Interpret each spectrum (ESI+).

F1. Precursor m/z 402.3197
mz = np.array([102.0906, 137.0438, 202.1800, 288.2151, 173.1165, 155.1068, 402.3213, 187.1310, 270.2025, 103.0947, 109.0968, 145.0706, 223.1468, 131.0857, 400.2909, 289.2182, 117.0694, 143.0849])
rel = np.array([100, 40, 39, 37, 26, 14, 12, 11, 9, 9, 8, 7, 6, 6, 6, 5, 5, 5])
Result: Ion formula probably C22H44NO5+. Estimated probability 0.55. Elutes at 273 s.
Peak formulas, by exact mass: 102.0906 C5H12NO+; 117.0694 C9H9+; 131.0857 C10H11+; 137.0438 C4H9O5+; 143.0849 C11H11+; 155.1068 C9H15O2+; 173.1165 C9H17O3+; 187.1310 C10H19O3+; 202.1800 C11H24NO2+; 288.2151 C15H30NO4+ (loss of C7H14O); 402.3213 C22H44NO5+ precursor

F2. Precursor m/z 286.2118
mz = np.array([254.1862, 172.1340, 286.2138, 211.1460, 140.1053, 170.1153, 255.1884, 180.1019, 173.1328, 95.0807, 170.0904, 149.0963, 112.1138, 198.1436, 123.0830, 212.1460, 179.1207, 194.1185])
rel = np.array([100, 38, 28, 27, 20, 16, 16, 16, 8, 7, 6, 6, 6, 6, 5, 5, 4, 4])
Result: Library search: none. Formula: undetermined. Mass differences fit CH4O to 254.1862. Elutes at 216 s.

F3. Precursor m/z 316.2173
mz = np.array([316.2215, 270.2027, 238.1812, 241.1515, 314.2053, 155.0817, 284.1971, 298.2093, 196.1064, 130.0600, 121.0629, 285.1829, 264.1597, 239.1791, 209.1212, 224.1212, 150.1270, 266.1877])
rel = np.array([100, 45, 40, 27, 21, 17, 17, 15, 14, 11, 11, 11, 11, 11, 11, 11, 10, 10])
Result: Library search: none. Formula: undetermined. Mass differences fit H2O to 298.2093. Elutes at 211 s.

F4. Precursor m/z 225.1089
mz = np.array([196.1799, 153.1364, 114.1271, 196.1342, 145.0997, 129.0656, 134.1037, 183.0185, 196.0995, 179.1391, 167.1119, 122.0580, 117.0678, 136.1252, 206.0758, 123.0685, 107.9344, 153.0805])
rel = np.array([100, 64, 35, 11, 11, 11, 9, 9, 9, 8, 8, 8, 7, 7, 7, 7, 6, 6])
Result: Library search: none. Formula: undetermined. Elutes at 240 s.

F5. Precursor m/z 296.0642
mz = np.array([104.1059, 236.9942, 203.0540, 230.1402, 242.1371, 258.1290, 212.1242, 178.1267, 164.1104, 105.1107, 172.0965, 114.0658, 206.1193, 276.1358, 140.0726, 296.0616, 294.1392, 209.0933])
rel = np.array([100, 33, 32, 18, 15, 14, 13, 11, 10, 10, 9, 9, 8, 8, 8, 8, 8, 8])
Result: Likely Glycero-3-phosphocholine, C[N+](C)(C)CCOP(=O)([O-])OCC(O)CO (C8H20NO6P, [M+K]+). This scan alone may not settle the call. Estimated probability 0.80. Elutes at 15 s.
Peak formulas, by exact mass: 104.1059 C5H14NO+ choline; 172.0965 C8H14NO3+ (loss of H6KO3P); 209.0933 C8H18O4P+ (loss of H2KNO2); 236.9942 C5H11KO6P+ (piece *CCOP(=O)([O-])OCC(O)CO)
Structure candidates for C8H20NO6P [M+K]+, most likely first: Glycero-3-phosphocholine, C[N+](C)(C)CCOP(=O)([O-])OCC(O)CO, p=0.80; other, p=0.20

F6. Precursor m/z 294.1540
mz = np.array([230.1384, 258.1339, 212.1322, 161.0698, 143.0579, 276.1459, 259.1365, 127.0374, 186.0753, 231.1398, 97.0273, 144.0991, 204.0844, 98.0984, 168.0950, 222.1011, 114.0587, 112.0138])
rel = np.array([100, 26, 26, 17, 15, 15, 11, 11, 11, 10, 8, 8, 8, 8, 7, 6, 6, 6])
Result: C12H24NO7+; most likely C12H23NO7 as [M+H]+. No structure assigned. Estimated probability 0.70. Elutes at 24 s.
Peak formulas, by exact mass: 97.0273 C5H5O2+ (loss of C7H19NO5); 127.0374 C6H7O3+ (loss of C6H17NO4); 204.0844 C8H14NO5+ (loss of C4H10O2); 230.1384 C11H20NO4+ (loss of CH2O2 + H2O); 258.1339 C12H20NO5+ (loss of 2 H2O); 276.1459 C12H22NO6+ (loss of H2O)

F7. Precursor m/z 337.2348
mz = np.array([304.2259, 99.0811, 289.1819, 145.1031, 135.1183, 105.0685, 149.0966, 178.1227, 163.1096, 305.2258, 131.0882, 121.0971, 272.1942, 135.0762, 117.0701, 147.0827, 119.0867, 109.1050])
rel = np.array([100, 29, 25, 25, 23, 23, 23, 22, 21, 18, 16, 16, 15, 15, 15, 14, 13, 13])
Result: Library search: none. Formula: undetermined. Small ions: 117.0701 C9H9+. Elutes at 278 s.

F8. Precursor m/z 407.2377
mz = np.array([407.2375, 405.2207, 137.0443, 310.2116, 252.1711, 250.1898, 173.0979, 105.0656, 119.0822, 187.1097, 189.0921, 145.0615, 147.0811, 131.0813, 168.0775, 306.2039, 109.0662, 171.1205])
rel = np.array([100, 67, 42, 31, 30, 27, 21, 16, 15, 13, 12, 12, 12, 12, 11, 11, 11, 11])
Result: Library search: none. Formula: undetermined. Elutes at 293 s.

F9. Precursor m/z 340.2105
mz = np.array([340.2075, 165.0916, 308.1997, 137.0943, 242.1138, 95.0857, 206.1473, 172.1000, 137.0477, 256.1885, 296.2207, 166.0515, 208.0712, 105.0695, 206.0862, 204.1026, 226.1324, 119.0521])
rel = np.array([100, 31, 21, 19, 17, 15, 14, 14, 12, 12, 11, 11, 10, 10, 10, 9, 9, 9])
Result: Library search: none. Formula: undetermined. Mass differences fit CO2 to 296.2207. Small ions: 95.0857 C7H11+. Elutes at 207 s.

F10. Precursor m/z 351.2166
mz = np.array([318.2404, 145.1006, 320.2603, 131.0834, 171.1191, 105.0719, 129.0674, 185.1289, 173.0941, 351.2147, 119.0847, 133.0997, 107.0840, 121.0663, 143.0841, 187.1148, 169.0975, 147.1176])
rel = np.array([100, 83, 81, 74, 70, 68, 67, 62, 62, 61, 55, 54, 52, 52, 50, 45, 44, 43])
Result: C20H31O5+; most likely C20H30O5 as [M+H]+. No structure assigned. Elutes at 293 s.

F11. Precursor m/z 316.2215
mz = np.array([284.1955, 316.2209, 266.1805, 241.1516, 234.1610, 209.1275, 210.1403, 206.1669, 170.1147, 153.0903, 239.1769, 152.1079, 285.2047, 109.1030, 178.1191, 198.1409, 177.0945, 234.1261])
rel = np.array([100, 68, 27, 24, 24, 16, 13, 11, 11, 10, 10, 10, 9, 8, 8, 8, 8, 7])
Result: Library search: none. Candidate ion formulas, none certain: C15H30N3O4+, score 0.25. Mass differences fit CH4O to 284.1955. Small ions: 152.1079 C9H14NO+. Elutes at 203 s.

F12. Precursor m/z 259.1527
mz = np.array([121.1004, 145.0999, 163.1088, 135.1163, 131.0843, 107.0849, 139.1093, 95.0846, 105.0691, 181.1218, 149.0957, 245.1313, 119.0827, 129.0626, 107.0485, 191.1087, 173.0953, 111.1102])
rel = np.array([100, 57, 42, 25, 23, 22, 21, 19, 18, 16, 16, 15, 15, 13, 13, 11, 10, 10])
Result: C13H23O5+; most likely C13H22O5 as [M+H]+. No structure assigned. Estimated probability 0.77. Elutes at 255 s.
Peak formulas, by exact mass: 95.0846 C7H11+ (loss of C6H12O5); 105.0691 C8H9+ (loss of C5H14O5); 107.0485 C7H7O+ (loss of C6H16O4); 107.0849 C8H11+ (loss of C5H12O5); 121.1004 C9H13+ (loss of C4H10O5); 131.0843 C10H11+ (loss of C3H12O5); 135.1163 C10H15+ (loss of C3H8O5); 145.0999 C11H13+ (loss of C2H10O5); 149.0957 C10H13O+ (loss of C3H10O4); 173.0953 C12H13O+ (loss of CH10O4); 181.1218 C11H17O2+ (loss of C2H6O3)

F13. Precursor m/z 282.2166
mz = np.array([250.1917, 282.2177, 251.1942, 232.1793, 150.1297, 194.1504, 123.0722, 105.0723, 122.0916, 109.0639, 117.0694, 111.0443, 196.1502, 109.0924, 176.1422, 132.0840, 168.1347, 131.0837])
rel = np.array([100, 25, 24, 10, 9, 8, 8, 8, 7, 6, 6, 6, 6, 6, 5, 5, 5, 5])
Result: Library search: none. Candidate ion formulas, none certain: C15H28N3O2+, score 0.09. Mass differences fit CH4O to 250.1917. Elutes at 232 s.

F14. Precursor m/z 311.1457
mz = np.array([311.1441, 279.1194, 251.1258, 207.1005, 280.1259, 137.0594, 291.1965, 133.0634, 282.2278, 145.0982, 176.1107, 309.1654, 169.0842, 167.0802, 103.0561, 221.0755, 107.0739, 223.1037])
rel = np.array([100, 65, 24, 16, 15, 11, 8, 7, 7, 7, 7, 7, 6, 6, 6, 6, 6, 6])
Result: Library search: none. Formula: undetermined. Mass differences fit CH4O to 279.1194, C2H4O2 to 251.1258. Elutes at 261 s.

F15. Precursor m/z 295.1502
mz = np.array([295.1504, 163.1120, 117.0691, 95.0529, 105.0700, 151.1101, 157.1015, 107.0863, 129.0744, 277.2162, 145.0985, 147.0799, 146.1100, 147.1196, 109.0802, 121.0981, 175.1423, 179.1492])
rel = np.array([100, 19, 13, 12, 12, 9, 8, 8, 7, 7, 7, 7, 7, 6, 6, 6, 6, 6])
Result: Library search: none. Formula: undetermined. Small ions: 157.1015 C12H13+, 107.0863 C8H11+, 105.0700 C8H9+. Elutes at 298 s.

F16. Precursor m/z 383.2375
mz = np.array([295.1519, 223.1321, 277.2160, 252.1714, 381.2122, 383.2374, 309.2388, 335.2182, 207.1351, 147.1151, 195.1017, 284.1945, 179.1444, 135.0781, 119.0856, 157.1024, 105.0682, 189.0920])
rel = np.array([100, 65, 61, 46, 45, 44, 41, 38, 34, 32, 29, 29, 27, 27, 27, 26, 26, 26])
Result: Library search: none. Formula: undetermined. Mass differences fit C2H2O3 to 309.2388. Small ions: 119.0856 C9H11+. Elutes at 306 s.

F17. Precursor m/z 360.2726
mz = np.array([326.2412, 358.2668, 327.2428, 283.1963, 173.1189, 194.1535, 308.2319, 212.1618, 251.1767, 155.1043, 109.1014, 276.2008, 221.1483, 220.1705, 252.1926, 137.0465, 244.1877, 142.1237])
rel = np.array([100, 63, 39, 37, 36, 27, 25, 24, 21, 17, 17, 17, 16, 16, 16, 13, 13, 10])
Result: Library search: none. Formula: undetermined. Small ions: 142.1237 C8H16NO+, 109.1014 C8H13+. Elutes at 254 s.

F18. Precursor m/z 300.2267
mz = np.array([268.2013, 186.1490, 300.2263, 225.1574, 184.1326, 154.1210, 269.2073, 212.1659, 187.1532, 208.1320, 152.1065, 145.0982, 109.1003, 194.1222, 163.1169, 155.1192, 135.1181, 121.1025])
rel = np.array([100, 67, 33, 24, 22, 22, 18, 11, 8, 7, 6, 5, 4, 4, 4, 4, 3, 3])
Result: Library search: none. Candidate ion formulas, none certain: C15H30N3O3+, score 0.28. Mass differences fit CH4O to 268.2013. Elutes at 234 s.

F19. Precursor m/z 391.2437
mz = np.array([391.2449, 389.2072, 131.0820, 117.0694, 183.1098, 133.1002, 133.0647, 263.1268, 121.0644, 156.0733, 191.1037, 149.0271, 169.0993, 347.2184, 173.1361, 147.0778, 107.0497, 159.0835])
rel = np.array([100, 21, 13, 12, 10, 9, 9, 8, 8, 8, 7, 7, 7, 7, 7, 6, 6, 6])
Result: The ion is C21H36NaO5+. Another ion of the same compound would help confirm this. Estimated probability 0.93. Elutes at 311 s.
Peak formulas, by exact mass: 107.0497 C7H7O+; 117.0694 C9H9+; 121.0644 C8H9O+; 133.0647 C9H9O+; 133.1002 C10H13+; 147.0778 C8H12NaO+; 191.1037 C10H16NaO2+; 263.1268 C13H20NaO4+ (loss of C8H16O); 391.2449 C21H36NaO5+ precursor

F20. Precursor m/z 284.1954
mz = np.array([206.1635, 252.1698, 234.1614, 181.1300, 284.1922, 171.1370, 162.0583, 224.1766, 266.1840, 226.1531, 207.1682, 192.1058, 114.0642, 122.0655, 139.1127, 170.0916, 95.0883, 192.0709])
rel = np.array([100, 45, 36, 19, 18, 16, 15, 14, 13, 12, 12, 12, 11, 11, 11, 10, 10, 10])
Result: The ion is C14H26N3O3+. This scan alone may not settle the call. Estimated probability 0.93. Elutes at 198 s.
Peak formulas, by exact mass: 139.1127 C9H15O+ (loss of C5H11N3O2); 170.0916 C7H12N3O2+ (loss of C7H14O); 171.1370 C10H19O2+ (loss of C4H7N3O); 206.1635 C12H20N3+ (loss of C2H6O3); 224.1766 C12H22N3O+ (loss of C2H4O2); 226.1531 C11H20N3O2+ (loss of C3H6O); 234.1614 C13H20N3O+ (loss of CH6O2); 252.1698 C13H22N3O2+ (loss of CH4O); 266.1840 C14H24N3O2+ (loss of H2O)

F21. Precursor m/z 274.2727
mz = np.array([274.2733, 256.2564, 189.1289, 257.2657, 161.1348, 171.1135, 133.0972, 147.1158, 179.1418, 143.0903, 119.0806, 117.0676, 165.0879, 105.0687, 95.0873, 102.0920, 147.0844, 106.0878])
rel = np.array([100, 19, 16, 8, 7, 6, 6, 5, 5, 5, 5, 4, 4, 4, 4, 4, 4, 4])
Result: Ion formula probably C16H36NO2+. This scan alone may not settle the call. Elutes at 284 s.

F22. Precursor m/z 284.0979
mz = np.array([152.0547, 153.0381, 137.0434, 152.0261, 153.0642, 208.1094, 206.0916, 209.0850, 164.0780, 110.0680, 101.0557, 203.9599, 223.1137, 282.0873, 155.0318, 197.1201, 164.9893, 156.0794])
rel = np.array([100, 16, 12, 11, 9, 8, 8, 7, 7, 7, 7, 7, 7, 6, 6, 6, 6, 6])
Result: C10H14N5O5+; most likely C10H13N5O5 as [M+H]+. No structure assigned. Estimated probability 0.72. Elutes at 26 s.
Peak formulas, by exact mass: 137.0434 C4H9O5+ (loss of C6H5N5); 152.0547 C4H10NO5+ (loss of C6H4N4)
Structure candidates for C10H13N5O5 [M+H]+, most likely first: Guanosine, Nc1nc2c(ncn2C2OC(CO)C(O)C2O)c(=O)[nH]1, p=0.10; Nc1c2ncn(C3OC(CO)C(O)C3O)c2nc[n+]1[O-], p=0.05; other, p=0.85

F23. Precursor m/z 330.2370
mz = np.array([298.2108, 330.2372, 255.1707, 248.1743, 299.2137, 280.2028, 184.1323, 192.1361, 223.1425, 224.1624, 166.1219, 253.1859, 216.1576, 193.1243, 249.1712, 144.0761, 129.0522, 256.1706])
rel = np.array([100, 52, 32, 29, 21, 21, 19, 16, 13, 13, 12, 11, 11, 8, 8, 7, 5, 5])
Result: C16H32N3O4+; most likely C16H31N3O4 as [M+H]+. No structure assigned. This scan alone may not settle the call. Estimated probability 0.85. Elutes at 221 s.
Peak formulas, by exact mass: 144.0761 C5H10N3O2+ (loss of C11H22O2); 166.1219 C10H16NO+ (loss of C6H16N2O3); 184.1323 C10H18NO2+ (loss of C6H14N2O2); 216.1576 C11H22NO3+ (loss of C5H10N2O); 224.1624 C13H22NO2+ (loss of C3H10N2O2); 248.1743 C14H22N3O+ (loss of C2H10O3); 255.1707 C13H23N2O3+ (loss of C3H9NO); 280.2028 C15H26N3O2+ (loss of CH6O2); 298.2108 C15H28N3O3+ (loss of CH4O); 330.2372 C16H32N3O4+ precursor
Structure candidates for C16H31N3O4 [M+H]+, most likely first: Val-Val-Ile, CCC(C)C(NC(=O)C(NC(=O)C(N)C(C)C)C(C)C)C(=O)O, p=0.20; Val-Ile-Val, CCC(C)C(NC(=O)C(N)C(C)C)C(=O)NC(C(=O)O)C(C)C, p=0.07; Val-Val-Leu, CC(C)CC(NC(=O)C(NC(=O)C(N)C(C)C)C(C)C)C(=O)O, p=0.05; other, p=0.68

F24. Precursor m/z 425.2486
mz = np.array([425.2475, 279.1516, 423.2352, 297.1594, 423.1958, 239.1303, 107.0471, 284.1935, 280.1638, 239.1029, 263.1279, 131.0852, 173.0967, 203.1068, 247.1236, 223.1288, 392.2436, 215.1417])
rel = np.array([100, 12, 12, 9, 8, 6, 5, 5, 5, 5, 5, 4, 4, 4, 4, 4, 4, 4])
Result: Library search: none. Formula: undetermined. Elutes at 283 s.

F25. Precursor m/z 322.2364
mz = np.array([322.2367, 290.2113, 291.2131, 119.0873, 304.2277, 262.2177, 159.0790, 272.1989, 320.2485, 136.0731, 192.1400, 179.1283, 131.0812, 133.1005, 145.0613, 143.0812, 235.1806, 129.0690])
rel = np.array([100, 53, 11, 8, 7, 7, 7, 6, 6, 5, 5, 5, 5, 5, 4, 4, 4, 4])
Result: Ion formula probably C19H32NO3+. Estimated probability 0.80. Elutes at 267 s.
Peak formulas, by exact mass: 129.0690 C10H9+ (loss of C9H23NO3); 133.1005 C10H13+ (loss of C9H19NO3); 159.0790 C11H11O+ (loss of C8H21NO2); 262.2177 C17H28NO+ (loss of C2H4O2); 272.1989 C18H26NO+ (loss of CH6O2); 290.2113 C18H28NO2+ (loss of CH4O); 304.2277 C19H30NO2+ (loss of H2O); 322.2367 C19H32NO3+ precursor

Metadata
Source given for the study: animalia
Mass spectrometer: maXis
Preparation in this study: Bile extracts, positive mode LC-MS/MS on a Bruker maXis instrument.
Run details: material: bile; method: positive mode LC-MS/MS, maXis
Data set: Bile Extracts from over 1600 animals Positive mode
